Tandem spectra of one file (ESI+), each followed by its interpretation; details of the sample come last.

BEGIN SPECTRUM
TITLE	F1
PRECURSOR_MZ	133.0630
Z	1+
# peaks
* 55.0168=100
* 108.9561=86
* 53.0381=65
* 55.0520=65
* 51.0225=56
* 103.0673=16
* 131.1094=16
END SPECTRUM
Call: Ion formula probably C9H9O+. This scan alone may not settle the call. Estimated probability 0.84. Observed at 530 s. CE 20.
Ranked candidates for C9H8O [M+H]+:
- tetracyclo[4.3.0.02,4.03,9]non-7-en-5-one, O=C1C2C=CC3C2C2C1C32: 0.16
- 4-methylidene-7H-1-benzofuran, C=C1C=CCc2occc21: 0.08
- OCC1=CC=CC1=C1C=C1: 0.07
- tricyclo[4.2.1.02,5]nona-3,7-dien-9-one, O=C1C2C=CC1C1C=CC21: 0.04
- none of these: 0.65
Assigned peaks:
- 55.0168 = C3H3O+
- 53.0381 = C4H5+
- 51.0225 = C4H3+

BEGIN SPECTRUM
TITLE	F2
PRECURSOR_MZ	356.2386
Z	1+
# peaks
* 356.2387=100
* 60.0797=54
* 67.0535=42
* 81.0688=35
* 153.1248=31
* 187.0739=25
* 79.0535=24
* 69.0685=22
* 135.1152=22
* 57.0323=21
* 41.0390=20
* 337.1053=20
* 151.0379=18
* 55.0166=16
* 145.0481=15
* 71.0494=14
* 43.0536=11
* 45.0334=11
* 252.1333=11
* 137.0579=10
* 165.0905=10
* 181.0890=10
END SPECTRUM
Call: Ion formula probably C19H34NO5+. This scan alone may not settle the call. Estimated probability 0.71. Observed at 527 s. CE 20.
Assigned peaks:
- 356.2387 = precursor
- 187.0739 = C12H11O2+
- 165.0905 = C10H13O2+
- 153.1248 = C10H17O+
- 151.0379 = C8H7O3+
- 145.0481 = C6H9O4+
- 137.0579 = C8H9O2+
- 135.1152 = C10H15+
- 81.0688 = C6H9+
- 79.0535 = C6H7+
- 71.0494 = C4H7O+
- 69.0685 = C5H9+
- 67.0535 = C5H7+
- 60.0797 = C3H10N+
- 57.0323 = C3H5O+
- 55.0166 = C3H3O+
- 45.0334 = C2H5O+
- 43.0536 = C3H7+
- 41.0390 = C3H5+

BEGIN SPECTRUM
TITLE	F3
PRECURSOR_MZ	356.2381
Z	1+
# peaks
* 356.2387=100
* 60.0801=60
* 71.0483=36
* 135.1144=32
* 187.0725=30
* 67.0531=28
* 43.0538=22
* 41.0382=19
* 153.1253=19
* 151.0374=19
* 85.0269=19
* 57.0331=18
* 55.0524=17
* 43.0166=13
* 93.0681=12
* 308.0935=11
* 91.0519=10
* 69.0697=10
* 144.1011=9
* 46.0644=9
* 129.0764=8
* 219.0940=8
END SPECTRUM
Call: Ion formula probably C19H34NO5+. This scan alone may not settle the call. Estimated probability 0.79. Observed at 528 s. CE 20.
Assigned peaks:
- 356.2387 = precursor
- 187.0725 = C12H11O2+
- 153.1253 = C10H17O+
- 151.0374 = C8H7O3+
- 144.1011 = C7H14NO2+
- 135.1144 = C10H15+
- 93.0681 = C7H9+
- 91.0519 = C7H7+
- 85.0269 = C4H5O2+
- 71.0483 = C4H7O+
- 69.0697 = C5H9+
- 67.0531 = C5H7+
- 60.0801 = C3H10N+
- 57.0331 = C3H5O+
- 55.0524 = C4H7+
- 46.0644 = C2H8N+
- 43.0538 = C3H7+
- 43.0166 = C2H3O+
- 41.0382 = C3H5+

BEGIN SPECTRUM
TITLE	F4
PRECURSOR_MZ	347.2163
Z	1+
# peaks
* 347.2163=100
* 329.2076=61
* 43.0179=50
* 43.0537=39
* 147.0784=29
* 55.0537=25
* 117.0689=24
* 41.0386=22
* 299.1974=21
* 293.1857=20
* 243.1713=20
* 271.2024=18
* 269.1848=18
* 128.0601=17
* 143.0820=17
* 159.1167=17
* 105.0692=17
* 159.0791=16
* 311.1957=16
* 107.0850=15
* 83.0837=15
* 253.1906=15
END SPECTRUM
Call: Ion formula probably C21H31O4+. Another ion of the same compound would help confirm this. Estimated probability 0.74. Observed at 531 s. CE 20.
Assigned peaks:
- 347.2163 = precursor
- 329.2076 = C21H29O3+
- 311.1957 = C21H27O2+
- 299.1974 = C20H27O2+
- 293.1857 = C21H25O+
- 271.2024 = C19H27O+
- 243.1713 = C17H23O+
- 159.1167 = C12H15+
- 159.0791 = C11H11O+
- 147.0784 = C10H11O+
- 117.0689 = C9H9+
- 107.0850 = C8H11+
- 105.0692 = C8H9+
- 83.0837 = C6H11+
- 55.0537 = C4H7+
- 43.0537 = C3H7+
- 43.0179 = C2H3O+
- 41.0386 = C3H5+

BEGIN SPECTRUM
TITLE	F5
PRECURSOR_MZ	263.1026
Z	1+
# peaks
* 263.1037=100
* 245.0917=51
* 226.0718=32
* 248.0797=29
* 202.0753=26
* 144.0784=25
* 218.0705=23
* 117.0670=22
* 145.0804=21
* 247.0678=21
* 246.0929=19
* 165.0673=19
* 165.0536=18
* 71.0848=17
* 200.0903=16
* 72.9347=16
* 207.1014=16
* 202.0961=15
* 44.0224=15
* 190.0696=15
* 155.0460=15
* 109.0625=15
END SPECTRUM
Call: Ion formula probably C18H15O2+. Another ion of the same compound would help confirm this. Observed at 530 s. CE 20.

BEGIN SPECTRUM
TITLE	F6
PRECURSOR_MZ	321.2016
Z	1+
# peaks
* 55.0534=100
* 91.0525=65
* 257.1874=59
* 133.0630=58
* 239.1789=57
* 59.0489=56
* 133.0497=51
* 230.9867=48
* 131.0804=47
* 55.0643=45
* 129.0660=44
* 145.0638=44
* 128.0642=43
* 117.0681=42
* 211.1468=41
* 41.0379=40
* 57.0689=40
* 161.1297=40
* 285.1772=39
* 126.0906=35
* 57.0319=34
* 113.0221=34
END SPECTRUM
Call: Ion formula probably C19H29O4+. This scan alone may not settle the call. Estimated probability 0.80. Observed at 527 s. CE 20.
Ranked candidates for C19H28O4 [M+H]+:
- Monacolin J, CC1C=C2C=CC(C)C(CCC3CC(O)CC(=O)O3)C2C(O)C1: 0.15
- Oryzalide A, CC1(C)C(=O)OC(O)C2(C)C1CCC13CC(CCC12)C1(C)OC31: 0.03
- none of these: 0.82
Assigned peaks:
- 257.1874 = C18H25O+
- 239.1789 = C18H23+
- 211.1468 = C16H19+
- 161.1297 = C12H17+
- 145.0638 = C10H9O+
- 133.0630 = C9H9O+
- 133.0497 = C5H9O4+
- 117.0681 = C9H9+
- 113.0221 = C5H5O3+
- 91.0525 = C7H7+
- 59.0489 = C3H7O+
- 57.0689 = C4H9+
- 57.0319 = C3H5O+
- 55.0534 = C4H7+
- 41.0379 = C3H5+

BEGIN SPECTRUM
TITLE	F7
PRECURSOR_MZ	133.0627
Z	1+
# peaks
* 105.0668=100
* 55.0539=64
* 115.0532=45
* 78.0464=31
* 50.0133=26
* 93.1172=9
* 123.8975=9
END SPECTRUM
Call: Ion formula probably C9H9O+. This scan alone may not settle the call. Observed at 528 s. CE 20.

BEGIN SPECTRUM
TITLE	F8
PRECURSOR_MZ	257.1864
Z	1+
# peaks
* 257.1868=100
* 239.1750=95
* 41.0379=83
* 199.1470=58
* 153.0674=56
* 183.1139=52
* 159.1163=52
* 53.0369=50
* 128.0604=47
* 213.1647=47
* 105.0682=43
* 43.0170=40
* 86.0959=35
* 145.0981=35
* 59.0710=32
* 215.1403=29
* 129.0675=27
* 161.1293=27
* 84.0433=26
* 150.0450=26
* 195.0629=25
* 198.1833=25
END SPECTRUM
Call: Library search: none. No confident formula. Losses from the precursor: H2O to 239.1750, C3H6 to 215.1403. Small ions: 86.0959 C5H12N+, 43.0170 C2H3O+, 41.0379 C3H5+. Observed at 530 s. CE 20.

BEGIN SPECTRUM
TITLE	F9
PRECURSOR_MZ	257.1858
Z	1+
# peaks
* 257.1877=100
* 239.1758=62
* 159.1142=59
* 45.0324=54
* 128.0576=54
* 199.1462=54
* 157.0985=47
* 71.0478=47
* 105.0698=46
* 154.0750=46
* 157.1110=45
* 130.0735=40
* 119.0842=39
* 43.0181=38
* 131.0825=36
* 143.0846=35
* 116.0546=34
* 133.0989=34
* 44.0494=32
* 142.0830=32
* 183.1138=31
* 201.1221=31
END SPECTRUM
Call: Ion formula probably C18H25O+. This scan alone may not settle the call. Estimated probability 0.80. Observed at 529 s. CE 20.
Assigned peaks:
- 257.1877 = precursor
- 239.1758 = C18H23+
- 199.1462 = C15H19+
- 183.1138 = C14H15+
- 159.1142 = C12H15+
- 157.0985 = C12H13+
- 143.0846 = C11H11+
- 133.0989 = C10H13+
- 119.0842 = C9H11+
- 105.0698 = C8H9+
- 71.0478 = C4H7O+
- 45.0324 = C2H5O+
- 43.0181 = C2H3O+

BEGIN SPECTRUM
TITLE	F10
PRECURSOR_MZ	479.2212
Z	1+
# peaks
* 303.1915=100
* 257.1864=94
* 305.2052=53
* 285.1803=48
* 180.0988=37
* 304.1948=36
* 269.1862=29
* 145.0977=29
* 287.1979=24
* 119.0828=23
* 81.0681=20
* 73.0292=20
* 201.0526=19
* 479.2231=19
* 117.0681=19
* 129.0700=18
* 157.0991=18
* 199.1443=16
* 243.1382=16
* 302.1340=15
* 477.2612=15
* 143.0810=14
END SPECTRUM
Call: Ion formula probably C25H35O9+. This scan alone may not settle the call. Estimated probability 0.71. Observed at 530 s. CE 20.
Assigned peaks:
- 479.2231 = precursor
- 303.1915 = C19H27O3+
- 287.1979 = C19H27O2+
- 285.1803 = C19H25O2+
- 269.1862 = C19H25O+
- 257.1864 = C18H25O+
- 243.1382 = C16H19O2+
- 201.0526 = C12H9O3+
- 157.0991 = C12H13+
- 129.0700 = C10H9+
- 117.0681 = C9H9+
- 81.0681 = C6H9+
- 73.0292 = C3H5O2+

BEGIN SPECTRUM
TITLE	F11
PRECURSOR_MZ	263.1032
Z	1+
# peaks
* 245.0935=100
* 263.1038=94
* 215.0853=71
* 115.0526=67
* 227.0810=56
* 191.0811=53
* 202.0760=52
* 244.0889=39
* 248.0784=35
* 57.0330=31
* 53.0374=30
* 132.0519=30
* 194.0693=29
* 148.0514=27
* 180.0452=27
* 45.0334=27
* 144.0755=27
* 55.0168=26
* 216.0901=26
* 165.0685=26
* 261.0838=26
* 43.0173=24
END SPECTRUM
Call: Ion formula probably C18H15O2+. Another ion of the same compound would help confirm this. Estimated probability 0.77. Observed at 530 s. CE 20.
Assigned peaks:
- 263.1038 = precursor
- 245.0935 = C18H13O+
- 215.0853 = C17H11+
- 165.0685 = C13H9+
- 115.0526 = C9H7+
- 57.0330 = C3H5O+
- 55.0168 = C3H3O+
- 53.0374 = C4H5+
- 45.0334 = C2H5O+
- 43.0173 = C2H3O+

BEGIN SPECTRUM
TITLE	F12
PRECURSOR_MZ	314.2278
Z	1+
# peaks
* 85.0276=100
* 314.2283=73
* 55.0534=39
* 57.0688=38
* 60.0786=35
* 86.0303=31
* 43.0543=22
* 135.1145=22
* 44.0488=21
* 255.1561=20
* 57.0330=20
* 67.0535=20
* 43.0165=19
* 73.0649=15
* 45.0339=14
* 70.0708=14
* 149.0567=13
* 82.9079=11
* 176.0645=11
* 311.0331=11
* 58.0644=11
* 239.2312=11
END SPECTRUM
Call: Ion formula C17H32NO4+; adduct and structure open. Likely class: Fatty Acyls. This scan alone may not settle the call. Estimated probability 0.95. Observed at 530 s. CE 20.
Assigned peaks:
- 314.2283 = precursor
- 255.1561 = C14H23O4+
- 135.1145 = C10H15+
- 85.0276 = C4H5O2+
- 73.0649 = C4H9O+
- 67.0535 = C5H7+
- 60.0786 = C3H10N+
- 58.0644 = C3H8N+
- 57.0688 = C4H9+
- 57.0330 = C3H5O+
- 55.0534 = C4H7+
- 45.0339 = C2H5O+
- 44.0488 = C2H6N+
- 43.0543 = C3H7+
- 43.0165 = C2H3O+

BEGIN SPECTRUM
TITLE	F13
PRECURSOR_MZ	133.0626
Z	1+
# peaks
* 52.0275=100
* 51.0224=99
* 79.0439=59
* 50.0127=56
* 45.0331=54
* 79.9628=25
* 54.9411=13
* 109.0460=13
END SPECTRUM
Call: Ion formula C9H9O+; adduct and structure open. This scan alone may not settle the call. Some main peaks are unassigned, so the spectrum may be mixed. Observed at 530 s. CE 20.

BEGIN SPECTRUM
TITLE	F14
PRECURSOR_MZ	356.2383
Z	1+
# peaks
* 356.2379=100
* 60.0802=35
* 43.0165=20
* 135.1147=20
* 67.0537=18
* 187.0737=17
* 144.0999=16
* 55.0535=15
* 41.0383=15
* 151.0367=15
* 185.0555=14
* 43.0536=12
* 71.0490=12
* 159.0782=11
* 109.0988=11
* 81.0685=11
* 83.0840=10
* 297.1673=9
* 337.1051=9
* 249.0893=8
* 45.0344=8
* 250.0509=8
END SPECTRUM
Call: Ion formula probably C19H34NO5+. This scan alone may not settle the call. Estimated probability 0.73. Observed at 528 s. CE 20.
Assigned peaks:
- 356.2379 = precursor
- 297.1673 = C16H25O5+
- 187.0737 = C12H11O2+
- 159.0782 = C11H11O+
- 151.0367 = C8H7O3+
- 144.0999 = C7H14NO2+
- 135.1147 = C10H15+
- 109.0988 = C8H13+
- 83.0840 = C6H11+
- 81.0685 = C6H9+
- 71.0490 = C4H7O+
- 67.0537 = C5H7+
- 60.0802 = C3H10N+
- 55.0535 = C4H7+
- 45.0344 = C2H5O+
- 43.0536 = C3H7+
- 43.0165 = C2H3O+
- 41.0383 = C3H5+

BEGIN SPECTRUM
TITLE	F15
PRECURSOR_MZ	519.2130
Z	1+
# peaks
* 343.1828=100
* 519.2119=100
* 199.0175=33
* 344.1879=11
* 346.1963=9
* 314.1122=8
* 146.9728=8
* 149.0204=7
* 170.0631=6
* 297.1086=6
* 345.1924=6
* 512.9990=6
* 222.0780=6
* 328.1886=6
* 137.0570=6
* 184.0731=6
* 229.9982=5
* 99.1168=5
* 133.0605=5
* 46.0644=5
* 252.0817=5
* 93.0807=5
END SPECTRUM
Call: Ion formula probably C25H36NaO10+. This scan alone may not settle the call. Estimated probability 0.88. Observed at 528 s. CE 20.
Assigned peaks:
- 519.2119 = precursor
- 345.1924 = C17H29O7+
- 343.1828 = C19H28NaO4+
- 297.1086 = C16H18NaO4+
- 149.0204 = C6H6NaO3+
- 137.0570 = C6H10NaO2+
- 133.0605 = C7H10NaO+
- 99.1168 = C7H15+

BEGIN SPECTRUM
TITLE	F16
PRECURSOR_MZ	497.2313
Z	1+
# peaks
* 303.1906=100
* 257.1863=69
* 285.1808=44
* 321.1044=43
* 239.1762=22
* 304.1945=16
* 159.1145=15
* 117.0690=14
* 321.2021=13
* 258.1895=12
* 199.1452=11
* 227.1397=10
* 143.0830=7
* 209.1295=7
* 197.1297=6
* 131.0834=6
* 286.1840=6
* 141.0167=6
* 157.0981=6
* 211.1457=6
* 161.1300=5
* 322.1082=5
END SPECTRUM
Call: Likely formula C25H36O10 ([M+H]+, ion C25H37O10+). Estimated probability 0.85. Observed at 529 s. CE 20.
Assigned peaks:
- 321.2021 = C19H29O4+
- 303.1906 = C19H27O3+
- 285.1808 = C19H25O2+
- 257.1863 = C18H25O+
- 239.1762 = C18H23+
- 227.1397 = C16H19O+
- 211.1457 = C16H19+
- 209.1295 = C16H17+
- 199.1452 = C15H19+
- 197.1297 = C15H17+
- 161.1300 = C12H17+
- 159.1145 = C12H15+
- 143.0830 = C11H11+
- 141.0167 = C6H5O4+
- 131.0834 = C10H11+
- 117.0690 = C9H9+

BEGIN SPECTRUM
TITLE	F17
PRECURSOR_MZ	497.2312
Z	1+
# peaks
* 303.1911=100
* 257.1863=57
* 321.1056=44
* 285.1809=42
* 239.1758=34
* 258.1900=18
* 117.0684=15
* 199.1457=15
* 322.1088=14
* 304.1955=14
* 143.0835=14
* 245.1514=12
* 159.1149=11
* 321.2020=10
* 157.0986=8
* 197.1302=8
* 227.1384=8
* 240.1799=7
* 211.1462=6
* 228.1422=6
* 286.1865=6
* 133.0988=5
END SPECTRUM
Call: Likely formula C25H36O10 ([M+H]+, ion C25H37O10+). Estimated probability 0.84. Observed at 528 s. CE 20.
Assigned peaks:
- 321.2020 = C19H29O4+
- 303.1911 = C19H27O3+
- 285.1809 = C19H25O2+
- 257.1863 = C18H25O+
- 245.1514 = C16H21O2+
- 239.1758 = C18H23+
- 211.1462 = C16H19+
- 199.1457 = C15H19+
- 197.1302 = C15H17+
- 159.1149 = C12H15+
- 157.0986 = C12H13+
- 143.0835 = C11H11+
- 133.0988 = C10H13+
- 117.0684 = C9H9+

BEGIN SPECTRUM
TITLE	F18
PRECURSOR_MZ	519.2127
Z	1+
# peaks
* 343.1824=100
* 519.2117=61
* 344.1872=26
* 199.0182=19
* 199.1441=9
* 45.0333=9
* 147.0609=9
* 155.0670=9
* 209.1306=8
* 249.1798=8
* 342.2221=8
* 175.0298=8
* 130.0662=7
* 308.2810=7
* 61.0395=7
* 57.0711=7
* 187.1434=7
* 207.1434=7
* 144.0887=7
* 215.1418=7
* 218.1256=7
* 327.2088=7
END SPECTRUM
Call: Ion formula probably C25H36NaO10+. This scan alone may not settle the call. Estimated probability 0.88. Observed at 529 s. CE 20.
Assigned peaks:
- 519.2117 = precursor
- 343.1824 = C19H28NaO4+
- 249.1798 = C14H26NaO2+
- 155.0670 = C6H12NaO3+
- 57.0711 = C4H9+
- 45.0333 = C2H5O+

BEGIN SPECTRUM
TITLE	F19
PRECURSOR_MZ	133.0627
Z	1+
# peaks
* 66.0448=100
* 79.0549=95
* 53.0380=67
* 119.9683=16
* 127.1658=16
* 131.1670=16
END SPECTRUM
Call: Likely formula C9H8O ([M+H]+, ion C9H9O+). This scan alone may not settle the call. Estimated probability 0.73. Observed at 528 s. CE 20.
Ranked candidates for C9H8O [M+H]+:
- 2-methylbenzofuran, Cc1cc2ccccc2o1: 0.32
- none of these: 0.68
Assigned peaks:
- 79.0549 = C6H7+
- 53.0380 = C4H5+

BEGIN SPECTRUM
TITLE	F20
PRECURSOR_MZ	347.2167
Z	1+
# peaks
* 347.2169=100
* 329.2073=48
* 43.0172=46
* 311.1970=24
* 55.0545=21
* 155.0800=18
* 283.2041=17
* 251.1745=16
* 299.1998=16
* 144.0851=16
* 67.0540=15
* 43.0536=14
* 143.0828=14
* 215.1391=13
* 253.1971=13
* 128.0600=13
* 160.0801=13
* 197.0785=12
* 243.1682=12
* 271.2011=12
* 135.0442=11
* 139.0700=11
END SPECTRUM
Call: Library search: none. Candidate ion formulas, none certain: C19H32NaO4+, score 0.42. Losses from the precursor: H2O to 329.2073, 2 H2O to 311.1970, CH2O2 + H2O to 283.2041. Small ions: 55.0545 C4H7+, 43.0536 C3H7+, 43.0172 C2H3O+. Observed at 530 s. CE 20.

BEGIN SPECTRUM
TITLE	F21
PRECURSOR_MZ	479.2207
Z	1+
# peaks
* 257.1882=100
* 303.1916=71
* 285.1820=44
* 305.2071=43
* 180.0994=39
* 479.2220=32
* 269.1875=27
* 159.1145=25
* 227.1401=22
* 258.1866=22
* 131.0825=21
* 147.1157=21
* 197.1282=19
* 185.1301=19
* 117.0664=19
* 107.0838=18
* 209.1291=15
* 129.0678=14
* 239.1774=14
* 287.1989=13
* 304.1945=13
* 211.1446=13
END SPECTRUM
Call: Ion formula probably C25H35O9+. This scan alone may not settle the call. Estimated probability 0.71. Observed at 529 s. CE 20.
Assigned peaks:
- 479.2220 = precursor
- 305.2071 = C19H29O3+
- 303.1916 = C19H27O3+
- 287.1989 = C19H27O2+
- 285.1820 = C19H25O2+
- 269.1875 = C19H25O+
- 257.1882 = C18H25O+
- 239.1774 = C18H23+
- 227.1401 = C16H19O+
- 211.1446 = C16H19+
- 209.1291 = C16H17+
- 185.1301 = C14H17+
- 159.1145 = C12H15+
- 147.1157 = C11H15+
- 129.0678 = C10H9+
- 107.0838 = C8H11+

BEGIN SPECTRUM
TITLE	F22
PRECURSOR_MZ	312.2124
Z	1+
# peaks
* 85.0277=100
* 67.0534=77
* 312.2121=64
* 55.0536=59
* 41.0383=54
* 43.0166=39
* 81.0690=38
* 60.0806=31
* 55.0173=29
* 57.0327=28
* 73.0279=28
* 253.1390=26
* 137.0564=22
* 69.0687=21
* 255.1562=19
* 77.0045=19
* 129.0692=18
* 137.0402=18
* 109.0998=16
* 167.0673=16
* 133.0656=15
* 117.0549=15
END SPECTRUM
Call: Ion formula C17H30NO4+; adduct and structure open. This scan alone may not settle the call. Estimated probability 0.96. Observed at 528 s. CE 20.
Assigned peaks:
- 312.2121 = precursor
- 255.1562 = C14H23O4+
- 133.0656 = C9H9O+
- 129.0692 = C10H9+
- 117.0549 = C5H9O3+
- 109.0998 = C8H13+
- 85.0277 = C4H5O2+
- 81.0690 = C6H9+
- 73.0279 = C3H5O2+
- 69.0687 = C5H9+
- 67.0534 = C5H7+
- 60.0806 = C3H10N+
- 57.0327 = C3H5O+
- 55.0536 = C4H7+
- 55.0173 = C3H3O+
- 43.0166 = C2H3O+
- 41.0383 = C3H5+

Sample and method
Sample origin: Homo sapiens
Acquired on: Bruker TIMS tof MS
Preparation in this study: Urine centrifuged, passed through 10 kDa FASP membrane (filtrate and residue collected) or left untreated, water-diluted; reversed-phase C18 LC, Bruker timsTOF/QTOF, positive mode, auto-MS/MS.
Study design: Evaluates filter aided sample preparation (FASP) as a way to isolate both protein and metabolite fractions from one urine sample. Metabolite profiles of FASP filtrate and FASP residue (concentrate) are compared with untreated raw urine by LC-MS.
Material: urine
Extract: FASP filtrate
Sample: sample source: Urine; chromatography: Reversed phase; Bruker Intensity Solo 1.8 C18-2 (2.1 × 100 mm 1.8 μm 90 Å)
Study: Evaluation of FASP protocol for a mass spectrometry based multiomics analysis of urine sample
